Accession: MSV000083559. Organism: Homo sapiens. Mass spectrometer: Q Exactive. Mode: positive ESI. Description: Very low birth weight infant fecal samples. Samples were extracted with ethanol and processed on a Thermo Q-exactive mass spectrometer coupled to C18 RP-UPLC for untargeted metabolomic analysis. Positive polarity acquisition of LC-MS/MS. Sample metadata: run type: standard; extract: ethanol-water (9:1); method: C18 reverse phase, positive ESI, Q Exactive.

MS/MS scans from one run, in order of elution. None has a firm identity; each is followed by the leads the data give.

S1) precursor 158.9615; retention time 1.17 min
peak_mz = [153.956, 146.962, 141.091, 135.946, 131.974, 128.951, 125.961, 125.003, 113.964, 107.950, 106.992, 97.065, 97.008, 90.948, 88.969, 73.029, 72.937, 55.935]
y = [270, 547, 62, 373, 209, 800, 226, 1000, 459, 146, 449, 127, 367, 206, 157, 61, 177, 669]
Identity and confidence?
Reads as inorganic or metal-containing ion. Estimated probability 0.80.

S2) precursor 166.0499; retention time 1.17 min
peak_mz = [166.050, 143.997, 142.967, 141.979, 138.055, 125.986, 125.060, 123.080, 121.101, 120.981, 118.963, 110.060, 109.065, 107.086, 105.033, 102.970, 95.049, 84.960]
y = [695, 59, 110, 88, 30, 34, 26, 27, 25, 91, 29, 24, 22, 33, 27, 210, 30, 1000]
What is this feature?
Best ion formula, uncertain: C8H8NO3+. This spectrum alone may not be enough to confirm it. Some main peaks are unassigned, so the spectrum may be mixed.

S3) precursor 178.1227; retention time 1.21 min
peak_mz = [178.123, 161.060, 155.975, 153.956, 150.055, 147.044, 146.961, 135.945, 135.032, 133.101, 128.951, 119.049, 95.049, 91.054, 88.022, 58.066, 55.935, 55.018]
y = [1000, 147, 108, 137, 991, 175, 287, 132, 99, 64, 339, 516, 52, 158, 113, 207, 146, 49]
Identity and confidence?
Likely formula C11H15NO ([M+H]+, ion C11H16NO+). Some main peaks are unassigned, so the spectrum may be mixed.

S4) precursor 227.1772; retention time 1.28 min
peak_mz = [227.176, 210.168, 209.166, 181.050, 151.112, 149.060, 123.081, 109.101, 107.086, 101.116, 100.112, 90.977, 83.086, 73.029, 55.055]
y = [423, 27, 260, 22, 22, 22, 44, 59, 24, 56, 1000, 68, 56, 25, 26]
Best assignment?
Tentatively 1,8-diazacyclotetradecane-2,7-dione, O=C1CCCCC(=O)NCCCCCCN1 (C12H22N2O2, [M+H]+). Estimated probability 0.62.
Chance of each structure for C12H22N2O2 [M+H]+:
  1,8-diazacyclotetradecane-2,7-dione, O=C1CCCCC(=O)NCCCCCCN1 (62%)
  other (38%)
Peak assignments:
  83.086 C6H11+
  100.112 C6H14N+
  109.101 C8H13+
  123.081 C8H11O+
  209.166 C12H21N2O+ (H2O lost)
  227.176 C12H23N2O2+ (precursor)

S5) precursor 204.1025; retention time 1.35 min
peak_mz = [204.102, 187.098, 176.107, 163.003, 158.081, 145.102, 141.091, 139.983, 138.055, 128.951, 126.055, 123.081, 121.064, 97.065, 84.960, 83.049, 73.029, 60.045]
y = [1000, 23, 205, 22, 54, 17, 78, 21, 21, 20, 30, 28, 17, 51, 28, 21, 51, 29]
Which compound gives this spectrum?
Best ion formula, uncertain: C12H14NO2+. Estimated probability 0.78.
Peak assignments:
  60.045 C2H6NO+
  73.029 C3H5O2+
  83.049 C5H7O+
  97.065 C6H9O+
  121.064 C8H9O+ (C4H5NO lost)
  123.081 C8H11O+ (C4H3NO lost)
  126.055 C6H8NO2+ (C6H6 lost)
  138.055 C7H8NO2+ (C5H6 lost)
  145.102 C11H13+ (CHNO2 lost)
  176.107 C11H14NO+ (CO lost)
  204.102 C12H14NO2+ (precursor)

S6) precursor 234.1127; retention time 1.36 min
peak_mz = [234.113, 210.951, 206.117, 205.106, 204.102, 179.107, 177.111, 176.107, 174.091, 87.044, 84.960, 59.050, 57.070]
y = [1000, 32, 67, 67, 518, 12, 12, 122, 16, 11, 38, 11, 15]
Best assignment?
Likely formula C13H15NO3 ([M+H]+, ion C13H16NO3+). Estimated probability 0.76.
Peak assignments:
  176.107 C11H14NO+ (C2H2O2 lost)
  204.102 C12H14NO2+ (CH2O lost)
  206.117 C12H16NO2+ (CO lost)
  234.113 C13H16NO3+ (precursor)

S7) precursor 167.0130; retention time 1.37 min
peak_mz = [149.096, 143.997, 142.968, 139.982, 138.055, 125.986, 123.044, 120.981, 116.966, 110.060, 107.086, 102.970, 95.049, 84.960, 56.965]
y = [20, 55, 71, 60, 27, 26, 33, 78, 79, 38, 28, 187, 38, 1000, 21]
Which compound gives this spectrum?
Reads as inorganic or metal-containing ion. Estimated probability 0.80.

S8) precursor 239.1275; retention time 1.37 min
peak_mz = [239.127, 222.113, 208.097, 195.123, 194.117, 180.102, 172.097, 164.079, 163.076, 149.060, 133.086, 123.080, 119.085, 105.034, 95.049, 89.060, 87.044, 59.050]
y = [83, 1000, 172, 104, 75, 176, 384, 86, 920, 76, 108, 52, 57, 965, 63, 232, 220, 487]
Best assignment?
Best ion formula, uncertain: C13H19O4+. Estimated probability 0.60.
Peak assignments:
  59.050 C3H7O+
  87.044 C4H7O2+
  89.060 C4H9O2+
  95.049 C6H7O+
  105.034 C7H5O+
  119.085 C9H11+
  123.080 C8H11O+
  133.086 C6H13O3+
  149.060 C9H9O2+ (C4H10O2 lost)
  163.076 C10H11O2+ (C3H8O2 lost)
  239.127 C13H19O4+ (precursor)

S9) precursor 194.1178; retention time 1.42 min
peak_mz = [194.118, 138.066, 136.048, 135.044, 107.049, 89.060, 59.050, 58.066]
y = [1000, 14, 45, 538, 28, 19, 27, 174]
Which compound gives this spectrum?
Tentatively (4-carboxyphenyl)methyl-trimethylazanium, C[N+](C)(C)Cc1ccc(C(=O)O)cc1 or a related isomer (C11H16NO2, [M]+). Estimated probability 0.52.
Chance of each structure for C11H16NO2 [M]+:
  (4-carboxyphenyl)methyl-trimethylazanium, C[N+](C)(C)Cc1ccc(C(=O)O)cc1 (40%)
  (3-carboxyphenyl)methyl-trimethylazanium, C[N+](C)(C)Cc1cccc(C(=O)O)c1 (6%)
  other (54%)
Peak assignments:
  58.066 C3H8N+
  59.050 C3H7O+
  107.049 C7H7O+ (C4H9NO lost)
  135.044 C8H7O2+ (C3H9N lost)
  194.118 C11H16NO2+ (precursor)

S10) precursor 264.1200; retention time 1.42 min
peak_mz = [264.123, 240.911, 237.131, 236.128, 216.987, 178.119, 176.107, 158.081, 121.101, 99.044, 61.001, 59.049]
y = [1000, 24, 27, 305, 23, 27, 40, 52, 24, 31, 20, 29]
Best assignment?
Small ions: 121.101 C9H13+, 59.049 C3H7O+.

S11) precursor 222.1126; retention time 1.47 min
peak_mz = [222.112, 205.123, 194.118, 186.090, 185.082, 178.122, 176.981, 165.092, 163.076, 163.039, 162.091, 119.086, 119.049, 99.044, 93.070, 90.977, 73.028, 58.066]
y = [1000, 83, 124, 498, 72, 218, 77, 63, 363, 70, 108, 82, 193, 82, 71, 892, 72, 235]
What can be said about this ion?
Ion formula C12H16NO3+; adduct and structure open.

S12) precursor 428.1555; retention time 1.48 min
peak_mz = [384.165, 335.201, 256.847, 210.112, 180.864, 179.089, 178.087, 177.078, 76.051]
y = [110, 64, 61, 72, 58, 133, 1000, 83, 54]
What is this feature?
Best ion formula, uncertain: C19H26NO10+. Estimated probability 0.55.
Peak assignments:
  178.087 C10H12NO2+
  210.112 C11H16NO3+
  384.165 C18H26NO8+ (CO2 lost)

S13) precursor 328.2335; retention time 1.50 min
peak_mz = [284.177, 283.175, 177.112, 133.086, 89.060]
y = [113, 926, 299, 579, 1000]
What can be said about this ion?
Tentatively CCOCCOCCOCCOCCOCCOCCO (C14H30O7, [M+NH4]+). Estimated probability 0.63.
Chance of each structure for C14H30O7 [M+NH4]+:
  CCOCCOCCOCCOCCOCCOCCO (63%)
  other (37%)
Peak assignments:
  89.060 C4H9O2+
  133.086 C6H13O3+
  177.112 C8H17O4+
  283.175 C12H27O7+ (C2H7N lost)

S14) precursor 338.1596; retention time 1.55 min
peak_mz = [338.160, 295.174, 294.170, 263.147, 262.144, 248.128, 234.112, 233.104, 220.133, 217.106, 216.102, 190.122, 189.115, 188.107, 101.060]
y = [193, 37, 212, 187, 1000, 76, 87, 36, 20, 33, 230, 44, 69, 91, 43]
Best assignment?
Best ion formula, uncertain: C17H24NO6+. Estimated probability 0.85.
Peak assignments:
  101.060 C5H9O2+
  188.107 C12H14NO+
  190.122 C12H16NO+
  216.102 C13H14NO2+
  234.112 C13H16NO3+
  248.128 C14H18NO3+ (C3H6O3 lost)
  262.144 C15H20NO3+ (C2H4O3 lost)
  294.170 C16H24NO4+ (CO2 lost)
  338.160 C17H24NO6+ (precursor)

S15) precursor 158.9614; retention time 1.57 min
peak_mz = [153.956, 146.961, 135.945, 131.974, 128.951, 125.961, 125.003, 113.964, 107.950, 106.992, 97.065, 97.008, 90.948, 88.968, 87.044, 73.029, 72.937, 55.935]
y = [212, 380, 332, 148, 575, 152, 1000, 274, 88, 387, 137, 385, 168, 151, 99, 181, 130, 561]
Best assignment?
Reads as inorganic or metal-containing ion. Estimated probability 0.80.

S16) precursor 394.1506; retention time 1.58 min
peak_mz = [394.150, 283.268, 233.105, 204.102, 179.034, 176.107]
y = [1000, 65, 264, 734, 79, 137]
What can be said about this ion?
Tentative formulas, best first: C19H24NO8+ (score 0.38, explains 89%).

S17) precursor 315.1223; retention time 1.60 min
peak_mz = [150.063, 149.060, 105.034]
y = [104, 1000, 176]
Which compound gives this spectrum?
Likely Diethylene glycol dibenzoate, O=C(OCCOCCOC(=O)c1ccccc1)c1ccccc1 (C18H18O5, [M+H]+). Estimated probability 0.84.
Chance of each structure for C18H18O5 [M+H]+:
  Diethylene glycol dibenzoate, O=C(OCCOCCOC(=O)c1ccccc1)c1ccccc1 (84%)
  other (16%)
Peak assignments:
  105.034 C7H5O+ benzoyl
  149.060 C9H9O2+

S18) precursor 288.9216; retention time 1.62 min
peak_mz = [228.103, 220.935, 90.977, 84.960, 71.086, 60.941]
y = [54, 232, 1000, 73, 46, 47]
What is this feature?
Reads as inorganic or metal-containing ion. Estimated probability 0.80.

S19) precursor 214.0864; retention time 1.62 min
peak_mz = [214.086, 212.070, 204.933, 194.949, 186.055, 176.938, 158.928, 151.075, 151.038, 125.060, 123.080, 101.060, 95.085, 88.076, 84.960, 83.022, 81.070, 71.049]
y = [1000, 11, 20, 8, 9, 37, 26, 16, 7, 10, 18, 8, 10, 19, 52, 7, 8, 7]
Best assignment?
Best ion formula, uncertain: C13H12NO2+. Another ion of the same compound would help confirm this.

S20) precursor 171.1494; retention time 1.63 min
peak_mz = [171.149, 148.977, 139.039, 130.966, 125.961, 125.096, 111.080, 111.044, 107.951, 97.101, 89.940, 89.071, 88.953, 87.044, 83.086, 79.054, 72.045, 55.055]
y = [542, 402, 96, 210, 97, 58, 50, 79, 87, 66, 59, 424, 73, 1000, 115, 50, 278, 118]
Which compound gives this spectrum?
Likely formula C9H18N2O ([M+H]+, ion C9H19N2O+). Some main peaks are unassigned, so the spectrum may be mixed.

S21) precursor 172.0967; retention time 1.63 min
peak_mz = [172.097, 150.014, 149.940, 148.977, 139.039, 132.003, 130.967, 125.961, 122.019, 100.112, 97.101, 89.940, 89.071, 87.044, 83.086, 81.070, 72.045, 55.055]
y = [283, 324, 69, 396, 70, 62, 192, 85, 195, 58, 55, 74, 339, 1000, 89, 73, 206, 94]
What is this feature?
Best ion formula, uncertain: C8H14NO3+.

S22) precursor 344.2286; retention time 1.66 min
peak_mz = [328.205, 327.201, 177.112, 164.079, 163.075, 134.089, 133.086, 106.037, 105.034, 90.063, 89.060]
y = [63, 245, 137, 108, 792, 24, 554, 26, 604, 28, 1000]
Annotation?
Likely heptaethylene glycol, OCCOCCOCCOCCOCCOCCOCCO (C14H30O8, [M+NH4]+). Class: Organooxygen compounds. Estimated probability 0.89.
Chance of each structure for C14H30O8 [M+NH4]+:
  heptaethylene glycol, OCCOCCOCCOCCOCCOCCOCCO (89%)
  other (11%)
Peak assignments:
  89.060 C4H9O2+
  105.034 C7H5O+
  133.086 C6H13O3+
  163.075 C10H11O2+
  177.112 C8H17O4+
  327.201 C14H31O8+ (NH3 lost)

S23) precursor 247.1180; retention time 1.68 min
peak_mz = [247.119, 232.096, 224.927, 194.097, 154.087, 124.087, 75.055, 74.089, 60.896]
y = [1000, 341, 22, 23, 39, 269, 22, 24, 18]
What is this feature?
Best ion formula, uncertain: C12H15N4O2+. Estimated probability 0.61.
Peak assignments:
  75.055 C2H7N2O+
  124.087 C6H10N3+
  154.087 C8H12NO2+ (C4H3N3 lost)
  232.096 C11H12N4O2+•
  247.119 C12H15N4O2+ (precursor)

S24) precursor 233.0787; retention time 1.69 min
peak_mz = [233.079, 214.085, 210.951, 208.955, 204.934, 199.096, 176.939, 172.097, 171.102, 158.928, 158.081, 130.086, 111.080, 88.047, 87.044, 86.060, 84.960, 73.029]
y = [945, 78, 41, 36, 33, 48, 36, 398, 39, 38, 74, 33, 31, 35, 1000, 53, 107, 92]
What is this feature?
Best ion formula, uncertain: C11H14NaO4+. A better scan would help confirm this. Estimated probability 0.80.
Peak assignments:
  73.029 C3H5O2+
  87.044 C4H7O2+
  233.079 C11H14NaO4+ (precursor)

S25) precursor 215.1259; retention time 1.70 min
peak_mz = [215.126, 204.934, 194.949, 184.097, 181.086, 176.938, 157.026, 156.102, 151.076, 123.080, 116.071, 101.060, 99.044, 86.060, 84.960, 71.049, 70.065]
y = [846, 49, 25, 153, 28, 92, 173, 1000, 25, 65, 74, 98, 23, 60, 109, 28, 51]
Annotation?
Small ions: 70.065 C4H8N+.
